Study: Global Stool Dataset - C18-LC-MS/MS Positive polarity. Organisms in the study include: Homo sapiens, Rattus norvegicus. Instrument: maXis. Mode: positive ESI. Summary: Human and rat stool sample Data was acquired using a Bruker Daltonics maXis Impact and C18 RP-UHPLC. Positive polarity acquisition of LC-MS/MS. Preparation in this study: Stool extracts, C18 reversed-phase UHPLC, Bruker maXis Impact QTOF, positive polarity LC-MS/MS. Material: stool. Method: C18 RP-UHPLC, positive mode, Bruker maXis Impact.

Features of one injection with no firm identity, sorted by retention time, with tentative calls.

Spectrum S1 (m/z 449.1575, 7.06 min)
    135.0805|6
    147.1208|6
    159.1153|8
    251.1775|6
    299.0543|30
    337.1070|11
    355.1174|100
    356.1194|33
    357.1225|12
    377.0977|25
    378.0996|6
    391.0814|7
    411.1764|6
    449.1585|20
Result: Best ion formula, uncertain: C24H26NaO7+. Another ion of the same compound would help confirm this.
Peak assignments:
  135.0805 C9H11O+
  159.1153 C12H15+
  299.0543 C16H11O6+ (loss of C8H15NaO)
  337.1070 C20H17O5+ (loss of C4H9NaO2)
  355.1174 C20H19O6+ (loss of C4H7NaO)
  449.1585 C24H26NaO7+ (precursor)

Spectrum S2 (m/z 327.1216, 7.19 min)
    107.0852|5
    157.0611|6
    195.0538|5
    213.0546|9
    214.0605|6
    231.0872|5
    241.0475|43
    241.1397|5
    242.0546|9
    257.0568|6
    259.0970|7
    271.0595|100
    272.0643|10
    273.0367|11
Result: Best ion formula, uncertain: C19H19O5+.
Peak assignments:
  107.0852 C8H11+
  213.0546 C13H9O3+ (loss of C6H10O2)
  241.0475 C14H9O4+ (loss of C5H10O)
  259.0970 C15H15O4+ (loss of C4H4O)
  271.0595 C15H11O5+ (loss of C4H8)
Structure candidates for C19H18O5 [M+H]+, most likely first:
  1,7-Dihydroxy-3-methoxy-2-prenylxanthone, COc1cc2oc3ccc(O)cc3c(=O)c2c(O)c1CC=C(C)C 14%
  Cudraxanthone, COc1cc2oc3c(O)cccc3c(=O)c2c(O)c1CC=C(C)C 5%
  something else 81%

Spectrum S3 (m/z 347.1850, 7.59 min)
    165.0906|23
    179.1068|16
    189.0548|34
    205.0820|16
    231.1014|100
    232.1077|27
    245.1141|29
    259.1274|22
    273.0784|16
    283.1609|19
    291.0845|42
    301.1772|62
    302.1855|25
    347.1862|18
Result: Likely formula C20H26O5 ([M+H]+, ion C20H27O5+).
Peak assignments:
  165.0906 C10H13O2+ (loss of C10H14O3)
  179.1068 C11H15O2+ (loss of C9H12O3)
  189.0548 C11H9O3+ (loss of C9H18O2)
  231.1014 C14H15O3+ (loss of C6H12O2)
  301.1772 C19H25O3+ (loss of CH2O2)
  302.1855 C19H26O3+•
  347.1862 C20H27O5+ (precursor)
